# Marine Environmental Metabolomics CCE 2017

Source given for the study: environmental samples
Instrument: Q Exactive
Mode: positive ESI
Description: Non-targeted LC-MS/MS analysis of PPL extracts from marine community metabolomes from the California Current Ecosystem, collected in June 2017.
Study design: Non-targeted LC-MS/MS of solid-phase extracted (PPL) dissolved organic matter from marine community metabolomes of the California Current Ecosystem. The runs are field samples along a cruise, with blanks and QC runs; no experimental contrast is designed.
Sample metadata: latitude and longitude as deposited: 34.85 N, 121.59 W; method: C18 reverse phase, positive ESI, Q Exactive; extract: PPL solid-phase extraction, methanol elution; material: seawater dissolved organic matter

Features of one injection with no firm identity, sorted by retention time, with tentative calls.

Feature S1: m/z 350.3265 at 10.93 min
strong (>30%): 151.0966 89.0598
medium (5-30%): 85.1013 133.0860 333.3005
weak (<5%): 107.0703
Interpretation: [M+NH4]+ of C19H40O4; a weak lead is 2-[2-(2-tridecoxyethoxy)ethoxy]ethanol, CCCCCCCCCCCCCOCCOCCOCCO or something close to it. (p = 0.57).
Chance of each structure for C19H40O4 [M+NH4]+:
  2-[2-(2-tridecoxyethoxy)ethoxy]ethanol, CCCCCCCCCCCCCOCCOCCOCCO, p=0.57
  other, p=0.43
Peak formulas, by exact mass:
  85.1013: C6H13+
  107.0703: C4H11O3+
  151.0966: C6H15O4+ (loss of C13H29N)
  333.3005: C19H41O4+ (loss of NH3)

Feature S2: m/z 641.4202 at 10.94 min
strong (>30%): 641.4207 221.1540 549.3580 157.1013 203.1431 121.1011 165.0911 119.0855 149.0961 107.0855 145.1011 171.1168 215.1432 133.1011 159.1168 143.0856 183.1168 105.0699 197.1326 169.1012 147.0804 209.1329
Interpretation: Ion formula C42H57O5+; adduct and structure open. (p = 0.95).
Chance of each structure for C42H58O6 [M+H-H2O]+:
  Fucoxanthin, CC(=O)OC1CC(C)(C)C(=C=CC(C)=CC=CC(C)=CC=CC=C(C)C=CC=C(C)C(=O)CC23OC2(C)CC(O)CC3(C)C)C(C)(O)C1, p=0.23
  other, p=0.77
Peak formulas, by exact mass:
  105.0699: C8H9+
  107.0855: C8H11+
  119.0855: C9H11+
  121.1011: C9H13+
  133.1011: C10H13+
  143.0856: C11H11+
  147.0804: C10H11O+
  149.0961: C10H13O+
  157.1013: C12H13+
  159.1168: C12H15+
  165.0911: C10H13O2+
  169.1012: C13H13+
  171.1168: C13H15+
  183.1168: C14H15+
  197.1326: C15H17+
  203.1431: C14H19O+
  209.1329: C16H17+
  215.1432: C15H19O+
  221.1540: C14H21O2+
  549.3580: C35H49O5+ (loss of C7H8)
  641.4207: precursor

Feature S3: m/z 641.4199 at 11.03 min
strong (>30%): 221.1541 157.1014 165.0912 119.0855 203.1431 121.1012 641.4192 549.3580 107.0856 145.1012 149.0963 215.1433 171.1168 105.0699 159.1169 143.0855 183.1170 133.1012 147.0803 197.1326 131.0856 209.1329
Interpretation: Tentative composition C42H57O5+. This scan alone may not settle the call. (p = 0.88).
Chance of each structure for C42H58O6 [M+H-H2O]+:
  Fucoxanthin, CC(=O)OC1CC(C)(C)C(=C=CC(C)=CC=CC(C)=CC=CC=C(C)C=CC=C(C)C(=O)CC23OC2(C)CC(O)CC3(C)C)C(C)(O)C1, p=0.18
  other, p=0.82
Peak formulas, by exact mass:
  105.0699: C8H9+
  107.0856: C8H11+
  119.0855: C9H11+
  121.1012: C9H13+
  131.0856: C10H11+
  133.1012: C10H13+
  143.0855: C11H11+
  147.0803: C10H11O+
  149.0963: C10H13O+
  157.1014: C12H13+
  159.1169: C12H15+
  165.0912: C10H13O2+
  171.1168: C13H15+
  183.1170: C14H15+
  197.1326: C15H17+
  203.1431: C14H19O+
  209.1329: C16H17+
  215.1433: C15H19O+
  221.1541: C14H21O2+
  549.3580: C35H49O5+ (loss of C7H8)
  641.4192: precursor

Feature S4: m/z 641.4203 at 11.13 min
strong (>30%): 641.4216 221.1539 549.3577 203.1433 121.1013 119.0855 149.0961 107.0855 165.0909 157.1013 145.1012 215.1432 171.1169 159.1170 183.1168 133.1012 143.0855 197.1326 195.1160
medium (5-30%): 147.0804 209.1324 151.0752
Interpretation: Ion formula C42H57O5+; adduct and structure open. Likely class: Prenol lipids. (p = 0.95).
Chance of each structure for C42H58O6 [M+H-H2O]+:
  Fucoxanthin, CC(=O)OC1CC(C)(C)C(=C=CC(C)=CC=CC(C)=CC=CC=C(C)C=CC=C(C)C(=O)CC23OC2(C)CC(O)CC3(C)C)C(C)(O)C1, p=0.23
  other, p=0.77
Peak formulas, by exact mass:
  107.0855: C8H11+
  119.0855: C9H11+
  121.1013: C9H13+
  133.1012: C10H13+
  143.0855: C11H11+
  147.0804: C10H11O+
  149.0961: C10H13O+
  151.0752: C9H11O2+
  157.1013: C12H13+
  159.1170: C12H15+
  165.0909: C10H13O2+
  171.1169: C13H15+
  183.1168: C14H15+
  195.1160: C15H15+
  197.1326: C15H17+
  203.1433: C14H19O+
  209.1324: C16H17+
  215.1432: C15H19O+
  221.1539: C14H21O2+
  549.3577: C35H49O5+ (loss of C7H8)
  641.4216: precursor

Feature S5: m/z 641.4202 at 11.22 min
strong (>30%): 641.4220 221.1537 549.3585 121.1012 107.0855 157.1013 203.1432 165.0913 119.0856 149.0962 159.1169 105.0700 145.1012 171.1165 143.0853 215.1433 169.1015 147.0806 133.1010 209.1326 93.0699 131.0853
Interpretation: Ion formula C42H57O5+; adduct and structure open. (p = 0.95).
Chance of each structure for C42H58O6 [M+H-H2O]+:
  Fucoxanthin, CC(=O)OC1CC(C)(C)C(=C=CC(C)=CC=CC(C)=CC=CC=C(C)C=CC=C(C)C(=O)CC23OC2(C)CC(O)CC3(C)C)C(C)(O)C1, p=0.23
  other, p=0.77
Peak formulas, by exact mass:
  93.0699: C7H9+
  105.0700: C8H9+
  107.0855: C8H11+
  119.0856: C9H11+
  121.1012: C9H13+
  131.0853: C10H11+
  133.1010: C10H13+
  143.0853: C11H11+
  147.0806: C10H11O+
  149.0962: C10H13O+
  157.1013: C12H13+
  159.1169: C12H15+
  165.0913: C10H13O2+
  169.1015: C13H13+
  171.1165: C13H15+
  203.1432: C14H19O+
  209.1326: C16H17+
  215.1433: C15H19O+
  221.1537: C14H21O2+
  549.3585: C35H49O5+ (loss of C7H8)
  641.4220: precursor

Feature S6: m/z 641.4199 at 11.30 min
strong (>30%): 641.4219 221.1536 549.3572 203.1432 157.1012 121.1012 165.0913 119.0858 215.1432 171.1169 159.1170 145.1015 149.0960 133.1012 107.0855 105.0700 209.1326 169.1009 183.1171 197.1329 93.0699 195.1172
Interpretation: Ion formula C42H57O5+; adduct and structure open. (p = 0.95).
Chance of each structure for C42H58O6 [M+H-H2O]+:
  Fucoxanthin, CC(=O)OC1CC(C)(C)C(=C=CC(C)=CC=CC(C)=CC=CC=C(C)C=CC=C(C)C(=O)CC23OC2(C)CC(O)CC3(C)C)C(C)(O)C1, p=0.23
  other, p=0.77
Peak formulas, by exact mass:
  93.0699: C7H9+
  105.0700: C8H9+
  107.0855: C8H11+
  119.0858: C9H11+
  121.1012: C9H13+
  133.1012: C10H13+
  149.0960: C10H13O+
  157.1012: C12H13+
  159.1170: C12H15+
  165.0913: C10H13O2+
  169.1009: C13H13+
  171.1169: C13H15+
  183.1171: C14H15+
  195.1172: C15H15+
  197.1329: C15H17+
  203.1432: C14H19O+
  209.1326: C16H17+
  215.1432: C15H19O+
  221.1536: C14H21O2+
  549.3572: C35H49O5+ (loss of C7H8)
  641.4219: precursor

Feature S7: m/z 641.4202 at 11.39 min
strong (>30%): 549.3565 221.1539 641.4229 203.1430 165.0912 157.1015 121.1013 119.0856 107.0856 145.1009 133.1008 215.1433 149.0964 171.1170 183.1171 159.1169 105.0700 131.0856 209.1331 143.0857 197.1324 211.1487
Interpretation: Ion formula C42H57O5+; adduct and structure open. (p = 0.95).
Chance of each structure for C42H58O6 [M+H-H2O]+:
  Fucoxanthin, CC(=O)OC1CC(C)(C)C(=C=CC(C)=CC=CC(C)=CC=CC=C(C)C=CC=C(C)C(=O)CC23OC2(C)CC(O)CC3(C)C)C(C)(O)C1, p=0.23
  other, p=0.77
Peak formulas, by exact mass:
  105.0700: C8H9+
  107.0856: C8H11+
  119.0856: C9H11+
  121.1013: C9H13+
  131.0856: C10H11+
  133.1008: C10H13+
  143.0857: C11H11+
  149.0964: C10H13O+
  157.1015: C12H13+
  159.1169: C12H15+
  165.0912: C10H13O2+
  171.1170: C13H15+
  183.1171: C14H15+
  197.1324: C15H17+
  203.1430: C14H19O+
  209.1331: C16H17+
  211.1487: C16H19+
  215.1433: C15H19O+
  221.1539: C14H21O2+
  549.3565: C35H49O5+ (loss of C7H8)
  641.4229: precursor

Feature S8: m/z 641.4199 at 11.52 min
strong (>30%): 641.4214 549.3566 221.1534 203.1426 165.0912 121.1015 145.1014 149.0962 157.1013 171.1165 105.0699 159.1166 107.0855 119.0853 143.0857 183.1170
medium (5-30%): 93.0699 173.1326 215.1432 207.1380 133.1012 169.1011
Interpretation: Ion formula C42H57O5+; adduct and structure open. (p = 0.95).
Chance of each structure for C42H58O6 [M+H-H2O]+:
  Fucoxanthin, CC(=O)OC1CC(C)(C)C(=C=CC(C)=CC=CC(C)=CC=CC=C(C)C=CC=C(C)C(=O)CC23OC2(C)CC(O)CC3(C)C)C(C)(O)C1, p=0.23
  other, p=0.77
Peak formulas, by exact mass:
  93.0699: C7H9+
  105.0699: C8H9+
  107.0855: C8H11+
  119.0853: C9H11+
  121.1015: C9H13+
  133.1012: C10H13+
  143.0857: C11H11+
  149.0962: C10H13O+
  157.1013: C12H13+
  159.1166: C12H15+
  165.0912: C10H13O2+
  169.1011: C13H13+
  171.1165: C13H15+
  173.1326: C13H17+
  183.1170: C14H15+
  203.1426: C14H19O+
  207.1380: C13H19O2+
  215.1432: C15H19O+
  221.1534: C14H21O2+
  549.3566: C35H49O5+ (loss of C7H8)
  641.4214: precursor

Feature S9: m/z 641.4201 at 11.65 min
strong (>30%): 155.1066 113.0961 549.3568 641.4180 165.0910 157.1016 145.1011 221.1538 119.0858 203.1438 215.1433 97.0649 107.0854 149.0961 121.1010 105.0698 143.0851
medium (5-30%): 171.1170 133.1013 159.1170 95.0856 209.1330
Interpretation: Likely formula C42H56O5 ([M+H]+, ion C42H57O5+). (p = 0.78).
Peak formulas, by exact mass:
  95.0856: C7H11+
  97.0649: C6H9O+
  105.0698: C8H9+
  107.0854: C8H11+
  113.0961: C7H13O+
  119.0858: C9H11+
  121.1010: C9H13+
  133.1013: C10H13+
  143.0851: C11H11+
  149.0961: C10H13O+
  155.1066: C9H15O2+
  157.1016: C12H13+
  159.1170: C12H15+
  165.0910: C10H13O2+
  171.1170: C13H15+
  203.1438: C14H19O+
  209.1330: C16H17+
  215.1433: C15H19O+
  221.1538: C14H21O2+
  549.3568: C35H49O5+ (loss of C7H8)
  641.4180: precursor

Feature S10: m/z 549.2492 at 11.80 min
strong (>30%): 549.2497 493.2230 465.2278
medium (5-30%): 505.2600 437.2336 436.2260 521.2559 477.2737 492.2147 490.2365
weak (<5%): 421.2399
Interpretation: Losses from the precursor: CO to 521.2559, CO2 to 505.2600. Candidate ion formulas, none certain: C33H33N4O4+ 0.35.

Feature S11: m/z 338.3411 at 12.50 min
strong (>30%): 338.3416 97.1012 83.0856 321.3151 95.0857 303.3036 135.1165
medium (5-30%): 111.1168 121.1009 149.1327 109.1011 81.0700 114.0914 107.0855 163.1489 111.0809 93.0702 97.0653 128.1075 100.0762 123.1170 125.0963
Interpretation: Likely formula C22H43NO ([M+H]+, ion C22H44NO+). Likely class: Fatty Acyls. (p = 0.97).
Peak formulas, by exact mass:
  81.0700: C6H9+
  83.0856: C6H11+
  93.0702: C7H9+
  95.0857: C7H11+
  97.0653: C6H9O+
  97.1012: C7H13+
  100.0762: C5H10NO+
  107.0855: C8H11+
  109.1011: C8H13+
  111.0809: C7H11O+
  111.1168: C8H15+
  114.0914: C6H12NO+
  121.1009: C9H13+
  123.1170: C9H15+
  125.0963: C8H13O+
  128.1075: C7H14NO+
  135.1165: C10H15+
  149.1327: C11H17+ (loss of C11H27NO)
  163.1489: C12H19+ (loss of C10H25NO)
  303.3036: C22H39+ (loss of H2O + NH3)
  321.3151: C22H41O+ (loss of NH3)
  338.3416: precursor

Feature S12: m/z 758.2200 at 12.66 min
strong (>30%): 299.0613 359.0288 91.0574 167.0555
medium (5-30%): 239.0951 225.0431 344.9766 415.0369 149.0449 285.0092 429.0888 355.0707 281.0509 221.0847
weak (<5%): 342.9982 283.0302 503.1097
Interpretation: Likely siloxane background ion. (p = 0.95)

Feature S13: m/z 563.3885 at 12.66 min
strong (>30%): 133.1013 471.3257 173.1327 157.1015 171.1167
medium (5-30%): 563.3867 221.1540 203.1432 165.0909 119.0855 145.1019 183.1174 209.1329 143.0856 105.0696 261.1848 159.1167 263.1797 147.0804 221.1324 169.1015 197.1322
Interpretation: Likely formula C40H50O2 ([M+H]+, ion C40H51O2+). (p = 0.80).
Peak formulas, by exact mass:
  105.0696: C8H9+
  119.0855: C9H11+
  133.1013: C10H13+
  143.0856: C11H11+
  147.0804: C10H11O+
  157.1015: C12H13+
  159.1167: C12H15+
  165.0909: C10H13O2+
  169.1015: C13H13+
  171.1167: C13H15+
  173.1327: C13H17+
  183.1174: C14H15+
  197.1322: C15H17+
  203.1432: C14H19O+
  209.1329: C16H17+
  221.1324: C17H17+
  221.1540: C14H21O2+
  261.1848: C17H25O2+
  263.1797: C20H23+
  471.3257: C33H43O2+ (loss of C7H8)
  563.3867: precursor

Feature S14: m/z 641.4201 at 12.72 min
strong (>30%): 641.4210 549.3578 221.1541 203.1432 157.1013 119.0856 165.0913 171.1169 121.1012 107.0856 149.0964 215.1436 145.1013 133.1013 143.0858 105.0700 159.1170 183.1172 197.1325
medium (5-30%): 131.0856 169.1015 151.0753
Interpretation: Ion formula C42H57O5+; adduct and structure open. (p = 0.95).
Chance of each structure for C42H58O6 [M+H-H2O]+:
  Fucoxanthin, CC(=O)OC1CC(C)(C)C(=C=CC(C)=CC=CC(C)=CC=CC=C(C)C=CC=C(C)C(=O)CC23OC2(C)CC(O)CC3(C)C)C(C)(O)C1, p=0.23
  other, p=0.77
Peak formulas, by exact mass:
  105.0700: C8H9+
  107.0856: C8H11+
  119.0856: C9H11+
  121.1012: C9H13+
  131.0856: C10H11+
  133.1013: C10H13+
  143.0858: C11H11+
  149.0964: C10H13O+
  151.0753: C9H11O2+
  157.1013: C12H13+
  159.1170: C12H15+
  165.0913: C10H13O2+
  169.1015: C13H13+
  171.1169: C13H15+
  183.1172: C14H15+
  197.1325: C15H17+
  203.1432: C14H19O+
  215.1436: C15H19O+
  221.1541: C14H21O2+
  549.3578: C35H49O5+ (loss of C7H8)
  641.4210: precursor

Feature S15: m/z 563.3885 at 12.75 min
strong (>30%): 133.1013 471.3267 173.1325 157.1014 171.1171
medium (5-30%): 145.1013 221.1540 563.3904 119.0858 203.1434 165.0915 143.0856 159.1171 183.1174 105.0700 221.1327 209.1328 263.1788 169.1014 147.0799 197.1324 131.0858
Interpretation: Likely formula C40H50O2 ([M+H]+, ion C40H51O2+). Likely class: Prenol lipids. (p = 0.80).
Peak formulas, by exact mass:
  105.0700: C8H9+
  119.0858: C9H11+
  131.0858: C10H11+
  133.1013: C10H13+
  143.0856: C11H11+
  147.0799: C10H11O+
  157.1014: C12H13+
  159.1171: C12H15+
  165.0915: C10H13O2+
  169.1014: C13H13+
  171.1171: C13H15+
  173.1325: C13H17+
  183.1174: C14H15+
  197.1324: C15H17+
  203.1434: C14H19O+
  209.1328: C16H17+
  221.1327: C17H17+
  221.1540: C14H21O2+
  263.1788: C20H23+
  471.3267: C33H43O2+ (loss of C7H8)
  563.3904: precursor

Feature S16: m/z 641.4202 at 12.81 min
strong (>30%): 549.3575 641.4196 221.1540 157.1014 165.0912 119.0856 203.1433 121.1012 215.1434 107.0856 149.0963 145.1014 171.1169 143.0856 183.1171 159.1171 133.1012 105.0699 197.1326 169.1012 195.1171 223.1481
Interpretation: Ion formula C42H57O5+; adduct and structure open. (p = 0.95).
Chance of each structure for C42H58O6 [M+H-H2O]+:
  Fucoxanthin, CC(=O)OC1CC(C)(C)C(=C=CC(C)=CC=CC(C)=CC=CC=C(C)C=CC=C(C)C(=O)CC23OC2(C)CC(O)CC3(C)C)C(C)(O)C1, p=0.23
  other, p=0.77
Peak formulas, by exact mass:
  105.0699: C8H9+
  107.0856: C8H11+
  119.0856: C9H11+
  121.1012: C9H13+
  133.1012: C10H13+
  143.0856: C11H11+
  149.0963: C10H13O+
  157.1014: C12H13+
  159.1171: C12H15+
  165.0912: C10H13O2+
  169.1012: C13H13+
  171.1169: C13H15+
  183.1171: C14H15+
  195.1171: C15H15+
  197.1326: C15H17+
  203.1433: C14H19O+
  215.1434: C15H19O+
  221.1540: C14H21O2+
  223.1481: C17H19+
  549.3575: C35H49O5+ (loss of C7H8)
  641.4196: precursor

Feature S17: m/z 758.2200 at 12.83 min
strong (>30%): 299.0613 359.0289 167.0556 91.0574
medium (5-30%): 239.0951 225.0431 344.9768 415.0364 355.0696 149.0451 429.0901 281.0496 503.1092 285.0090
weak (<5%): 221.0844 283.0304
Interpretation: Likely siloxane background ion. (p = 0.95)

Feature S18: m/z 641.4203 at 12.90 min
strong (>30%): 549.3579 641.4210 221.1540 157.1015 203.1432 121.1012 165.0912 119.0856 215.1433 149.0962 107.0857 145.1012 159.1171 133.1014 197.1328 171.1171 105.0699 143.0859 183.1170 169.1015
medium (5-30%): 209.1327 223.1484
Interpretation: Ion formula C42H57O5+; adduct and structure open. (p = 0.95).
Chance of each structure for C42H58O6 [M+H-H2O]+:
  Fucoxanthin, CC(=O)OC1CC(C)(C)C(=C=CC(C)=CC=CC(C)=CC=CC=C(C)C=CC=C(C)C(=O)CC23OC2(C)CC(O)CC3(C)C)C(C)(O)C1, p=0.23
  other, p=0.77
Peak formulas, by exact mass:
  105.0699: C8H9+
  107.0857: C8H11+
  119.0856: C9H11+
  121.1012: C9H13+
  133.1014: C10H13+
  143.0859: C11H11+
  149.0962: C10H13O+
  157.1015: C12H13+
  159.1171: C12H15+
  165.0912: C10H13O2+
  169.1015: C13H13+
  171.1171: C13H15+
  183.1170: C14H15+
  197.1328: C15H17+
  203.1432: C14H19O+
  209.1327: C16H17+
  215.1433: C15H19O+
  221.1540: C14H21O2+
  223.1484: C17H19+
  549.3579: C35H49O5+ (loss of C7H8)
  641.4210: precursor

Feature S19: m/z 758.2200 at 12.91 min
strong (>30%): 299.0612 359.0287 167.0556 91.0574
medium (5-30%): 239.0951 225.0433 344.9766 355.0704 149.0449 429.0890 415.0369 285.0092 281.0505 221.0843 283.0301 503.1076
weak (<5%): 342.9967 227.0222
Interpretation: Likely siloxane background ion. (p = 0.95)

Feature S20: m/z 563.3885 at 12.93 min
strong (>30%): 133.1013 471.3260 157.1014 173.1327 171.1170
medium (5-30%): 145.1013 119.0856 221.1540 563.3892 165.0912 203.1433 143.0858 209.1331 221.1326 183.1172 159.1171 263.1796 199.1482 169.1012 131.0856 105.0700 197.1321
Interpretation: Likely formula C40H50O2 ([M+H]+, ion C40H51O2+). Likely class: Prenol lipids. (p = 0.80).
Peak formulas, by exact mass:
  105.0700: C8H9+
  119.0856: C9H11+
  131.0856: C10H11+
  133.1013: C10H13+
  143.0858: C11H11+
  157.1014: C12H13+
  159.1171: C12H15+
  165.0912: C10H13O2+
  169.1012: C13H13+
  171.1170: C13H15+
  173.1327: C13H17+
  183.1172: C14H15+
  197.1321: C15H17+
  199.1482: C15H19+
  203.1433: C14H19O+
  209.1331: C16H17+
  221.1326: C17H17+
  221.1540: C14H21O2+
  263.1796: C20H23+
  471.3260: C33H43O2+ (loss of C7H8)
  563.3892: precursor

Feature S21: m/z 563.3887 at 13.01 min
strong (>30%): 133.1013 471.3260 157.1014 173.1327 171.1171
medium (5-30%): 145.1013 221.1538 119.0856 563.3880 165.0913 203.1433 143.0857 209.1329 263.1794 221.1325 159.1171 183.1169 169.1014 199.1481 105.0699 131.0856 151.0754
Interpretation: Likely formula C40H50O2 ([M+H]+, ion C40H51O2+). (p = 0.80).
Peak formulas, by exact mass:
  105.0699: C8H9+
  119.0856: C9H11+
  131.0856: C10H11+
  133.1013: C10H13+
  143.0857: C11H11+
  151.0754: C9H11O2+
  157.1014: C12H13+
  159.1171: C12H15+
  165.0913: C10H13O2+
  169.1014: C13H13+
  171.1171: C13H15+
  173.1327: C13H17+
  183.1169: C14H15+
  199.1481: C15H19+
  203.1433: C14H19O+
  209.1329: C16H17+
  221.1325: C17H17+
  221.1538: C14H21O2+
  263.1794: C20H23+
  471.3260: C33H43O2+ (loss of C7H8)
  563.3880: precursor

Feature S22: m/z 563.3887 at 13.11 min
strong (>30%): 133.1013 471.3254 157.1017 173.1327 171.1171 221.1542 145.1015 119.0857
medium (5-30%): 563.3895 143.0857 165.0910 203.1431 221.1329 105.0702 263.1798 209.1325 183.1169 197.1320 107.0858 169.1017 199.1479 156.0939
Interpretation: Likely formula C40H50O2 ([M+H]+, ion C40H51O2+). (p = 0.80).
Peak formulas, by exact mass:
  105.0702: C8H9+
  107.0858: C8H11+
  119.0857: C9H11+
  133.1013: C10H13+
  143.0857: C11H11+
  157.1017: C12H13+
  165.0910: C10H13O2+
  169.1017: C13H13+
  171.1171: C13H15+
  173.1327: C13H17+
  183.1169: C14H15+
  197.1320: C15H17+
  199.1479: C15H19+
  203.1431: C14H19O+
  209.1325: C16H17+
  221.1329: C17H17+
  221.1542: C14H21O2+
  263.1798: C20H23+
  471.3254: C33H43O2+ (loss of C7H8)
  563.3895: precursor
